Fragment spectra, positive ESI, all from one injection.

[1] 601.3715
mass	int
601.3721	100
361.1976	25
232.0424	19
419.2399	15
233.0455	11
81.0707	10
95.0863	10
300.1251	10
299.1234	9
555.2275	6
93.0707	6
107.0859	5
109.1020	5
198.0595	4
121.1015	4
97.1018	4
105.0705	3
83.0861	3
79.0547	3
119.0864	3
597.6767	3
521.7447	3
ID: Likely formula C33H54O8 ([M+Na]+, ion C33H54NaO8+). Confidence 0.86. RT = 693 s.
Peaks: m/z 601.3721 C33H54NaO8+ (precursor); m/z 419.2399 C22H36NaO6+; m/z 233.0455 C12H9O5+; m/z 121.1015 C9H13+; m/z 119.0864 C9H11+; m/z 109.1020 C8H13+; m/z 107.0859 C8H11+; m/z 105.0705 C8H9+; m/z 97.1018 C7H13+; m/z 95.0863 C7H11+; m/z 93.0707 C7H9+; m/z 83.0861 C6H11+; m/z 81.0707 C6H9+; m/z 79.0547 C6H7+

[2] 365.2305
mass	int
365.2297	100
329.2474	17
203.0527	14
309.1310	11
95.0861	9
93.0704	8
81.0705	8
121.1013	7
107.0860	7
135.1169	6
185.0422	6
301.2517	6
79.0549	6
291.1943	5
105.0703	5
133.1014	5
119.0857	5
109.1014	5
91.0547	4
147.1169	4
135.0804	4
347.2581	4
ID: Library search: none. Formula: undetermined. Fragments with one fitting formula: 147.1169 C11H15+, 135.1169 C10H15+, 135.0804 C9H11O+, 133.1014 C10H13+, 121.1013 C9H13+, 119.0857 C9H11+, 109.1014 C8H13+, 107.0860 C8H11+, 105.0703 C8H9+, 95.0861 C7H11+, 93.0704 C7H9+, 91.0547 C7H7+, 81.0705 C6H9+, 79.0549 C6H7+. Possible markers: 91.0547 (benzyl or tropylium). RT = 695 s

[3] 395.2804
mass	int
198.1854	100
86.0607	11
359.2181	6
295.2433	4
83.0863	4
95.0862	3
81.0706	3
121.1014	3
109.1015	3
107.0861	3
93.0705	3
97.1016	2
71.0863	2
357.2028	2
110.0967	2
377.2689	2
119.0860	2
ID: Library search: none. Formula candidates: C24H35N4O+ (score 0.61, explains 79%). Top candidate: [M+H]+ of C24H34N4O. Under C24H35N4O+: peaks explained: 295.2433 C22H31+, 198.1854 C12H24NO+, 86.0607 C4H8NO+. RT = 696 s

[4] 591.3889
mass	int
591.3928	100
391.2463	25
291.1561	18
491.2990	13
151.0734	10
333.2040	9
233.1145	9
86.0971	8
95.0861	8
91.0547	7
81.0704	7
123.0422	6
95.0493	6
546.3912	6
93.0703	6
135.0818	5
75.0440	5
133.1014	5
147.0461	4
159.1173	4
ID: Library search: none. Formula: undetermined. Fragments with one fitting formula: 159.1173 C12H15+, 133.1014 C10H13+, 95.0861 C7H11+, 95.0493 C6H7O+, 93.0703 C7H9+, 91.0547 C7H7+, 86.0971 C5H12N+, 81.0704 C6H9+, 75.0440 C3H7O2+. Possible markers: 91.0547 (benzyl or tropylium), 86.0971 (leucine or isoleucine immonium). RT = 701 s

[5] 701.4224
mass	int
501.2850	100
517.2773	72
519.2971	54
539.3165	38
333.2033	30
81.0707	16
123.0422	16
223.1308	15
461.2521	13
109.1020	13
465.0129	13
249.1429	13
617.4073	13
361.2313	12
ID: Tentative composition C38H62NaO10+. Confidence 0.71. RT = 703 s.
Peaks: m/z 617.4073 C36H57O8+ (loss of C2H5NaO2); m/z 519.2971 C29H43O8+; m/z 517.2773 C27H42NaO8+; m/z 461.2521 C24H38NaO7+; m/z 333.2033 C18H30NaO4+; m/z 223.1308 C11H20NaO3+; m/z 123.0422 C5H8NaO2+; m/z 109.1020 C8H13+; m/z 81.0707 C6H9+

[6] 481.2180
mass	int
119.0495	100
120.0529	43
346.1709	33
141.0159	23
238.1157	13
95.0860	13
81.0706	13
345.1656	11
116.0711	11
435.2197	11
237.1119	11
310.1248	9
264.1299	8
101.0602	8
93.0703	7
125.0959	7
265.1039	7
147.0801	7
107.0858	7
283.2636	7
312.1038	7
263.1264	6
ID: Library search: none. Formula: undetermined. Fragments with one fitting formula: 116.0711 C5H10NO2+, 107.0858 C8H11+, 101.0602 C5H9O2+, 95.0860 C7H11+, 93.0703 C7H9+, 81.0706 C6H9+. RT = 707 s

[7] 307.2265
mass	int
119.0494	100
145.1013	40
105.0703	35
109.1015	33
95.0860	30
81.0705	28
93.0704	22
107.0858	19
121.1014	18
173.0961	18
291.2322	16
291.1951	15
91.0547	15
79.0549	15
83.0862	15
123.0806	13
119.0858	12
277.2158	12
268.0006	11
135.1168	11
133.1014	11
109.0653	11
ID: Tentatively the lipid MG 16:3 (C19H32O4, [M+H-H2O]+). Confidence 0.53. RT = 710 s.
Peaks: m/z 291.1951 C18H27O3+ (loss of CH4); m/z 277.2158 C18H29O2+ (loss of CH2O); m/z 145.1013 C11H13+; m/z 135.1168 C10H15+; m/z 133.1014 C10H13+; m/z 123.0806 C8H11O+; m/z 121.1014 C9H13+; m/z 119.0858 C9H11+; m/z 119.0494 C8H7O+; m/z 109.1015 C8H13+; m/z 109.0653 C7H9O+; m/z 107.0858 C8H11+; m/z 105.0703 C8H9+; m/z 95.0860 C7H11+; m/z 93.0704 C7H9+; m/z 91.0547 C7H7+; m/z 83.0862 C6H11+; m/z 81.0705 C6H9+; m/z 79.0549 C6H7+

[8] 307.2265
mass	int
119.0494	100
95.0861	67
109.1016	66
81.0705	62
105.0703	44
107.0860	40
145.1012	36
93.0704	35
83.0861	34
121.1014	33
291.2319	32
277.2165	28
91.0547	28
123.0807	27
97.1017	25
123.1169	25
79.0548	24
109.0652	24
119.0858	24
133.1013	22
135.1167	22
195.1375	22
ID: Tentatively the lipid MG 16:3 (C19H32O4, [M+H-H2O]+). Confidence 0.55. RT = 711 s.
Peaks: m/z 277.2165 C18H29O2+ (loss of CH2O); m/z 195.1375 C12H19O2+; m/z 145.1012 C11H13+; m/z 135.1167 C10H15+; m/z 133.1013 C10H13+; m/z 123.1169 C9H15+; m/z 123.0807 C8H11O+; m/z 121.1014 C9H13+; m/z 119.0858 C9H11+; m/z 119.0494 C8H7O+; m/z 109.1016 C8H13+; m/z 109.0652 C7H9O+; m/z 107.0860 C8H11+; m/z 105.0703 C8H9+; m/z 97.1017 C7H13+; m/z 95.0861 C7H11+; m/z 93.0704 C7H9+; m/z 91.0547 C7H7+; m/z 83.0861 C6H11+; m/z 81.0705 C6H9+; m/z 79.0548 C6H7+

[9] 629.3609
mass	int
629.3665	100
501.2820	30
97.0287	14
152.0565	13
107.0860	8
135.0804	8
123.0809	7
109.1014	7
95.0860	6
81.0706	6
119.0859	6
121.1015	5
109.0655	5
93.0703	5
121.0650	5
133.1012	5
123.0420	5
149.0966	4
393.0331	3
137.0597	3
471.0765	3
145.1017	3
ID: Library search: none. Formula: undetermined. Fragments with one fitting formula: 149.0966 C10H13O+, 145.1017 C11H13+, 135.0804 C9H11O+, 133.1012 C10H13+, 123.0809 C8H11O+, 121.1015 C9H13+, 121.0650 C8H9O+, 119.0859 C9H11+, 109.1014 C8H13+, 109.0655 C7H9O+, 107.0860 C8H11+, 97.0287 C5H5O2+, 95.0860 C7H11+, 93.0703 C7H9+, 81.0706 C6H9+. RT = 712 s

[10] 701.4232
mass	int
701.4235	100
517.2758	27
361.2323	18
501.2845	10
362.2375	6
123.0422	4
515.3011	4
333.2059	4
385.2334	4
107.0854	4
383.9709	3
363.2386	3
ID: Tentative composition C38H62NaO10+. This scan alone may not settle the call. RT = 714 s

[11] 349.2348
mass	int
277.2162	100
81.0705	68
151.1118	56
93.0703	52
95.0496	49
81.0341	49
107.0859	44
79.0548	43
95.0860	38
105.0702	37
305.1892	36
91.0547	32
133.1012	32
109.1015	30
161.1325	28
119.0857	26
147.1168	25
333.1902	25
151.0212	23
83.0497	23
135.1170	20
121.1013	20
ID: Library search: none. Formula candidates: C19H34NaO4+ (score 0.10, explains 87%). Fragments with one fitting formula: 151.1118 C10H15O+, 147.1168 C11H15+, 135.1170 C10H15+, 133.1012 C10H13+, 121.1013 C9H13+, 119.0857 C9H11+, 109.1015 C8H13+, 107.0859 C8H11+, 105.0702 C8H9+, 95.0860 C7H11+, 95.0496 C6H7O+, 93.0703 C7H9+, 91.0547 C7H7+, 83.0497 C5H7O+, 81.0705 C6H9+, 81.0341 C5H5O+, 79.0548 C6H7+. Possible markers: 91.0547 (benzyl or tropylium). RT = 719 s

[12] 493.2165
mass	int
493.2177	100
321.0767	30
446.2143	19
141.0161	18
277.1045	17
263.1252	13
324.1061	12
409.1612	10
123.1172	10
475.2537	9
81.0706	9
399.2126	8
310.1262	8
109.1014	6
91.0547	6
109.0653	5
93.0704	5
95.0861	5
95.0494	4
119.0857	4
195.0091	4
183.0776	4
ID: Likely formula C22H34N2O9 ([M+Na]+, ion C22H34N2NaO9+). Confidence 0.76. RT = 720 s.
Peaks: m/z 493.2177 C22H34N2NaO9+ (precursor); m/z 409.1612 C19H25N2O8+ (loss of C3H9NaO); m/z 399.2126 C19H31N2O7+ (loss of C3H3NaO2); m/z 324.1061 C13H19NNaO7+; m/z 310.1262 C13H21NNaO6+; m/z 263.1252 C13H20NaO4+; m/z 141.0161 C4H6NaO4+; m/z 123.1172 C9H15+; m/z 119.0857 C9H11+; m/z 109.1014 C8H13+; m/z 109.0653 C7H9O+; m/z 95.0861 C7H11+; m/z 95.0494 C6H7O+; m/z 93.0704 C7H9+; m/z 91.0547 C7H7+; m/z 81.0706 C6H9+

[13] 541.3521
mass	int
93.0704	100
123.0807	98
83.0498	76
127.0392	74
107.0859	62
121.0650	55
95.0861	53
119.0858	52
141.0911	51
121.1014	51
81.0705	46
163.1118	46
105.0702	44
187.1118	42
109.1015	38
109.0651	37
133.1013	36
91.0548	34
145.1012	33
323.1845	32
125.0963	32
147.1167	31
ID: Likely formula C33H48O6 ([M+H]+, ion C33H49O6+). Confidence 0.74. RT = 726 s.
Peaks: m/z 187.1118 C13H15O+; m/z 163.1118 C11H15O+; m/z 147.1167 C11H15+; m/z 145.1012 C11H13+; m/z 141.0911 C8H13O2+; m/z 133.1013 C10H13+; m/z 127.0392 C6H7O3+; m/z 125.0963 C8H13O+; m/z 123.0807 C8H11O+; m/z 121.1014 C9H13+; m/z 121.0650 C8H9O+; m/z 119.0858 C9H11+; m/z 109.1015 C8H13+; m/z 109.0651 C7H9O+; m/z 107.0859 C8H11+; m/z 105.0702 C8H9+; m/z 95.0861 C7H11+; m/z 93.0704 C7H9+; m/z 91.0548 C7H7+; m/z 83.0498 C5H7O+; m/z 81.0705 C6H9+
Possible structures for C33H48O6 [M+H]+ (probability): 19% Leptomycin, CCC(C=CC1OC(=O)C=CC1C)=CC(C)CC=CC(C)=CC(C)C(=O)C(C)C(O)C(C)CC(C)=CC(=O)O; 81% something else

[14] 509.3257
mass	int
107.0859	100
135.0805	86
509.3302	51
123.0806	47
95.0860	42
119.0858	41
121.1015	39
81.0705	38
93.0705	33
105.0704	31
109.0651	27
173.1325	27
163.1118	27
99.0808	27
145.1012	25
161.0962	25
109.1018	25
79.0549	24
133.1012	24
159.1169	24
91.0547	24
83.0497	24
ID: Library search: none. Formula: undetermined. Fragments with one fitting formula: 173.1325 C13H17+, 163.1118 C11H15O+, 159.1169 C12H15+, 145.1012 C11H13+, 135.0805 C9H11O+, 133.1012 C10H13+, 123.0806 C8H11O+, 121.1015 C9H13+, 119.0858 C9H11+, 109.1018 C8H13+, 109.0651 C7H9O+, 107.0859 C8H11+, 105.0704 C8H9+, 99.0808 C6H11O+, 95.0860 C7H11+, 93.0705 C7H9+, 91.0547 C7H7+, 83.0497 C5H7O+, 81.0705 C6H9+, 79.0549 C6H7+. Possible markers: 91.0547 (benzyl or tropylium). RT = 727 s

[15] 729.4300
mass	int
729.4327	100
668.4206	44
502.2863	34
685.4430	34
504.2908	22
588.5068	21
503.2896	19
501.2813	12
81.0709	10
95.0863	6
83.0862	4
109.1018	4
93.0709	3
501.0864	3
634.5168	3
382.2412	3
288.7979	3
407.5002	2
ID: Tentative composition C38H62N2NaO10+. Confidence 0.51. RT = 731 s.
Peaks: m/z 729.4327 C38H62N2NaO10+ (precursor); m/z 685.4430 C37H62N2NaO8+ (loss of CO2); m/z 503.2896 C28H41NO7+•; m/z 109.1018 C8H13+; m/z 95.0863 C7H11+; m/z 93.0709 C7H9+; m/z 83.0862 C6H11+; m/z 81.0709 C6H9+

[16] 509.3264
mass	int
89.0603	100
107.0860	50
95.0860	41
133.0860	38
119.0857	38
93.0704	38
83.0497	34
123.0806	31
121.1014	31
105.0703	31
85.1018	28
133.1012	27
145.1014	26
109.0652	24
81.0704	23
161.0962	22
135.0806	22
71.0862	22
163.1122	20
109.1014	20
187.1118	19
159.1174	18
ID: Tentative composition C32H45O5+. This scan alone may not settle the call. Confidence 0.77. RT = 735 s.
Peaks: m/z 187.1118 C13H15O+; m/z 163.1122 C11H15O+; m/z 161.0962 C11H13O+; m/z 159.1174 C12H15+; m/z 145.1014 C11H13+; m/z 135.0806 C9H11O+; m/z 133.1012 C10H13+; m/z 123.0806 C8H11O+; m/z 121.1014 C9H13+; m/z 119.0857 C9H11+; m/z 109.1014 C8H13+; m/z 109.0652 C7H9O+; m/z 107.0860 C8H11+; m/z 105.0703 C8H9+; m/z 95.0860 C7H11+; m/z 93.0704 C7H9+; m/z 85.1018 C6H13+; m/z 83.0497 C5H7O+; m/z 81.0704 C6H9+; m/z 71.0862 C5H11+

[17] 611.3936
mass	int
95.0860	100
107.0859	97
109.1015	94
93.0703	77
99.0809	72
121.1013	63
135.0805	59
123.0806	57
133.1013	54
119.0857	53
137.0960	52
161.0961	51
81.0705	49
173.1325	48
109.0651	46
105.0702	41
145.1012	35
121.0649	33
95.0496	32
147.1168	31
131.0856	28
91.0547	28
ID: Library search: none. Formula candidates: C37H55O7+ (score 0.83, explains 100%). Top candidate: [M+H]+ of C37H54O7. Under C37H55O7+: peaks explained: 173.1325 C13H17+, 161.0961 C11H13O+, 147.1168 C11H15+, 145.1012 C11H13+, 137.0960 C9H13O+, 135.0805 C9H11O+, 133.1013 C10H13+, 131.0856 C10H11+, 123.0806 C8H11O+, 121.1013 C9H13+, 121.0649 C8H9O+, 119.0857 C9H11+, 109.1015 C8H13+, 109.0651 C7H9O+, 107.0859 C8H11+, 105.0702 C8H9+, 99.0809 C6H11O+, 95.0860 C7H11+, 95.0496 C6H7O+, 93.0703 C7H9+, 91.0547 C7H7+, 81.0705 C6H9+. RT = 736 s

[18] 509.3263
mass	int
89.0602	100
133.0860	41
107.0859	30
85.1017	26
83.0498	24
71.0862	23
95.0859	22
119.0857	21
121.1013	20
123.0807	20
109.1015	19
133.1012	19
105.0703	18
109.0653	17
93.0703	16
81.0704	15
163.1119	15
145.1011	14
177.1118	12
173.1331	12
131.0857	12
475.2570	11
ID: Tentative composition C32H45O5+. Another ion of the same compound would help confirm this. Confidence 0.76. RT = 737 s.
Peaks: m/z 173.1331 C13H17+; m/z 163.1119 C11H15O+; m/z 145.1011 C11H13+; m/z 133.1012 C10H13+; m/z 131.0857 C10H11+; m/z 123.0807 C8H11O+; m/z 121.1013 C9H13+; m/z 119.0857 C9H11+; m/z 109.1015 C8H13+; m/z 109.0653 C7H9O+; m/z 107.0859 C8H11+; m/z 105.0703 C8H9+; m/z 95.0859 C7H11+; m/z 93.0703 C7H9+; m/z 85.1017 C6H13+; m/z 83.0498 C5H7O+; m/z 81.0704 C6H9+; m/z 71.0862 C5H11+

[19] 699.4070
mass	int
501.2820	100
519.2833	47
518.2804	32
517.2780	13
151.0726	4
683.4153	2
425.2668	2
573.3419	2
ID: Likely formula C38H60O10 ([M+Na]+, ion C38H60NaO10+). Confidence 0.87. RT = 738 s.
Peaks: m/z 517.2780 C27H42NaO8+; m/z 501.2820 C27H42NaO7+; m/z 151.0726 C7H12NaO2+

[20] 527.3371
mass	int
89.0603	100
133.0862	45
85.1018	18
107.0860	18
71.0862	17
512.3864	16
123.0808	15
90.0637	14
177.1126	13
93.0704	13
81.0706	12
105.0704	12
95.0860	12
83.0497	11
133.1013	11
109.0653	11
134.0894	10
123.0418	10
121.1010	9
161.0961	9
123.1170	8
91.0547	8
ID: Tentative composition C32H47O6+. Confidence 0.78. RT = 739 s.
Peaks: m/z 161.0961 C11H13O+; m/z 133.1013 C10H13+; m/z 123.1170 C9H15+; m/z 123.0808 C8H11O+; m/z 121.1010 C9H13+; m/z 109.0653 C7H9O+; m/z 107.0860 C8H11+; m/z 105.0704 C8H9+; m/z 95.0860 C7H11+; m/z 93.0704 C7H9+; m/z 91.0547 C7H7+; m/z 85.1018 C6H13+; m/z 83.0497 C5H7O+; m/z 81.0706 C6H9+; m/z 71.0862 C5H11+

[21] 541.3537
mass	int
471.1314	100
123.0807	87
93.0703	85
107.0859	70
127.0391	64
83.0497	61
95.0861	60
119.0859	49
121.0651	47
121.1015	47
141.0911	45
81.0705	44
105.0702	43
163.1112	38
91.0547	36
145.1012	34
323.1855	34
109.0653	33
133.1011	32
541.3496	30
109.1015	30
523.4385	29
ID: Likely formula C33H48O6 ([M+H]+, ion C33H49O6+). Confidence 0.72. RT = 743 s.
Peaks: m/z 541.3496 C33H49O6+ (precursor); m/z 323.1855 C18H27O5+; m/z 163.1112 C11H15O+; m/z 145.1012 C11H13+; m/z 141.0911 C8H13O2+; m/z 133.1011 C10H13+; m/z 127.0391 C6H7O3+; m/z 123.0807 C8H11O+; m/z 121.1015 C9H13+; m/z 121.0651 C8H9O+; m/z 119.0859 C9H11+; m/z 109.1015 C8H13+; m/z 109.0653 C7H9O+; m/z 107.0859 C8H11+; m/z 105.0702 C8H9+; m/z 95.0861 C7H11+; m/z 93.0703 C7H9+; m/z 91.0547 C7H7+; m/z 83.0497 C5H7O+; m/z 81.0705 C6H9+
Possible structures for C33H48O6 [M+H]+ (probability): 19% Leptomycin, CCC(C=CC1OC(=O)C=CC1C)=CC(C)CC=CC(C)=CC(C)C(=O)C(C)C(O)C(C)CC(C)=CC(=O)O; 81% something else

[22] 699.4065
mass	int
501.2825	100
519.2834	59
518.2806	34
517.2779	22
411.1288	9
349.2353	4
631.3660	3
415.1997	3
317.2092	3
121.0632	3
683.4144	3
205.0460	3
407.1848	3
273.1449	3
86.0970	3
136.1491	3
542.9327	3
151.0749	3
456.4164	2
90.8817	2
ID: Likely formula C38H60O10 ([M+Na]+, ion C38H60NaO10+). Confidence 0.86. RT = 745 s.
Peaks: m/z 517.2779 C27H42NaO8+; m/z 501.2825 C27H42NaO7+; m/z 411.1288 C19H23O10+

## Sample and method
Sample metadata: run type: blank
Study: Streptomyces clavuligerus Lab
Repository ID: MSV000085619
